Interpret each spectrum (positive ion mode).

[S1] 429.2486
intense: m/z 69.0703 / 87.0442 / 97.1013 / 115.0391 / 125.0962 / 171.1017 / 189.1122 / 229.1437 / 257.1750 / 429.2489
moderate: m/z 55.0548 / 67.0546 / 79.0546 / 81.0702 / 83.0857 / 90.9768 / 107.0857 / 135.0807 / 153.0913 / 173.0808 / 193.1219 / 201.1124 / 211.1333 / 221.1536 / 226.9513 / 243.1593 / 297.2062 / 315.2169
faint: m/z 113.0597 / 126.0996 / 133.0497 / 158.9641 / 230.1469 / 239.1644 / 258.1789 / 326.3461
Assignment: Likely formula C22H36O8 ([M+H]+, ion C22H37O8+). tR 259 s.
Annotated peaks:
429.2489 C22H37O8+ (precursor)
315.2169 C17H31O5+
297.2062 C17H29O4+
257.1750 C14H25O4+
243.1593 C13H23O4+
239.1644 C14H23O3+
229.1437 C12H21O4+
221.1536 C14H21O2+
211.1333 C12H19O3+
201.1124 C10H17O4+
193.1219 C12H17O2+
189.1122 C9H17O4+
173.0808 C8H13O4+
171.1017 C9H15O3+
153.0913 C9H13O2+
135.0807 C9H11O+
133.0497 C5H9O4+
125.0962 C8H13O+
115.0391 C5H7O3+
113.0597 C6H9O2+
107.0857 C8H11+
97.1013 C7H13+
87.0442 C4H7O2+
83.0857 C6H11+
81.0702 C6H9+
79.0546 C6H7+
69.0703 C5H9+
67.0546 C5H7+
55.0548 C4H7+

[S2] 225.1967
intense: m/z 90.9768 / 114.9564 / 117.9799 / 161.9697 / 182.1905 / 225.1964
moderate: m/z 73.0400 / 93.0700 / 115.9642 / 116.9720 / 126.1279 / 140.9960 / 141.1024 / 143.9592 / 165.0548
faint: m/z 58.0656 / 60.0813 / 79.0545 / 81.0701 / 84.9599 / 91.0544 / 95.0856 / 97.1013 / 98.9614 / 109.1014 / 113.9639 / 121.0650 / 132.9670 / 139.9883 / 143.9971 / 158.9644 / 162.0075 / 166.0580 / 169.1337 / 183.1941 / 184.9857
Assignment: Ion formula C13H25N2O+; adduct and structure open. This scan alone may not settle the call. Much of the strong signal is not assigned to this ion. tR 259 s.

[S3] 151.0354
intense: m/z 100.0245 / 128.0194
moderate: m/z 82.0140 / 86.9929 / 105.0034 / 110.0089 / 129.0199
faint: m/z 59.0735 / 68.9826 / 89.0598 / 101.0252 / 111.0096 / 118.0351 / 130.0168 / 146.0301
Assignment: Probably not a sample metabolite as such: magnesium adduct ion, MgC5H7N2O2+. tR 259 s.

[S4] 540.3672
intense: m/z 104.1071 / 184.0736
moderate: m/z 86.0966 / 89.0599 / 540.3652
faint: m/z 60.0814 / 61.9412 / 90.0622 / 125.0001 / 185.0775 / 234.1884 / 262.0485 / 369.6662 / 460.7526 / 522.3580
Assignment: Likely formula C26H54NO8P ([M+H]+, ion C26H55NO8P+). Class: Glycerophospholipids. tR 259 s.
Annotated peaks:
540.3652 C26H55NO8P+ (precursor)
184.0736 C5H15NO4P+
125.0001 C2H6O4P+
104.1071 C5H14NO+
89.0599 C4H9O2+
86.0966 C5H12N+
60.0814 C3H10N+

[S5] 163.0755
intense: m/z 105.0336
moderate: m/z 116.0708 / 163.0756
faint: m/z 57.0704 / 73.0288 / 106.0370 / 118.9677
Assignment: Ion formula C10H11O2+; adduct and structure open. This scan alone may not settle the call. tR 260 s.
Annotated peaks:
163.0756 C10H11O2+ (precursor)
105.0336 C7H5O+ (C3H6O lost)
Ranked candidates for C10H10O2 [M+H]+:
Benzoylacetone, CC(=O)CC(=O)c1ccccc1, p=35%
Allyl benzoate, C=CCOC(=O)c1ccccc1, p=16%
none of these, p=49%

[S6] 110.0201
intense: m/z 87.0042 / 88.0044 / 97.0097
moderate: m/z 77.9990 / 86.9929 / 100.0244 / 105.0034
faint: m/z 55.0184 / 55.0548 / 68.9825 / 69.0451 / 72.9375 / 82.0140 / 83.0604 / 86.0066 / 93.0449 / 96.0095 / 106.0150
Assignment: Probably not a sample metabolite as such: magnesium adduct ion, MgC2H4N3O+. This scan alone may not settle the call. tR 262 s.

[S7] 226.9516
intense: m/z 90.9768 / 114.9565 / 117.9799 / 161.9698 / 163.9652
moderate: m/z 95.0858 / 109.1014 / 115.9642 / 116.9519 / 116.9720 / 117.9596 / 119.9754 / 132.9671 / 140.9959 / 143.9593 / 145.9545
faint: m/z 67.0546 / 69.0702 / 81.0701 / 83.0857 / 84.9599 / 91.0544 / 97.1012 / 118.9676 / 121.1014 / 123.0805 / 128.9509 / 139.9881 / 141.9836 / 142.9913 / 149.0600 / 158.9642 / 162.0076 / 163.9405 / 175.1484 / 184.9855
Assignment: Reads as inorganic or metal-containing ion. tR 263 s.

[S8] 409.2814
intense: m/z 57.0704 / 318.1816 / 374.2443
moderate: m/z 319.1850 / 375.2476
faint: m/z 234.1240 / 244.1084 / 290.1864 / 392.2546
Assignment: Likely formula C21H33N3O4 ([M+NH4]+, ion C21H37N4O4+). tR 263 s.
Annotated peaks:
392.2546 C21H34N3O4+ (NH3 lost)
374.2443 C21H32N3O3+ (H2O + NH3 lost)
290.1864 C16H24N3O2+
234.1240 C12H16N3O2+
57.0704 C4H9+
Ranked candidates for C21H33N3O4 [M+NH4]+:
CC(C)(C)C(=O)Nc1cc(NC(=O)C(C)(C)C)c(O)c(NC(=O)C(C)(C)C)c1 (in silico), p=19%
none of these, p=81%

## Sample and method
Species: Mus musculus
Acquired on: Q Exactive
Sample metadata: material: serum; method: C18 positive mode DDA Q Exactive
Dataset: Maternal Infant Mouse Antibiotics
MassIVE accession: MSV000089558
